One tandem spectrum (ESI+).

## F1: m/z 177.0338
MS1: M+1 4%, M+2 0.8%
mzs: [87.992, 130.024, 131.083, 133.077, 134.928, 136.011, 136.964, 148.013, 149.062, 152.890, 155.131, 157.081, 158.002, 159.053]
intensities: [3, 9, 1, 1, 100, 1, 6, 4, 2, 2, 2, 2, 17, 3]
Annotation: Reads as inorganic or metal-containing ion. This scan alone may not settle the call. Estimated probability 0.78. Retention time: 30 s. Energy setting: 35.

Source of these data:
Listed for the study as a whole: Jatropha curcas, blank sample
Mass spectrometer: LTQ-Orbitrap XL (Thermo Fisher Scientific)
This injection: dev stage: stage 3; tissue: fruit; isolate: KDRI2022_SE15_JC0003; organism: Jatropha curcas
Dataset: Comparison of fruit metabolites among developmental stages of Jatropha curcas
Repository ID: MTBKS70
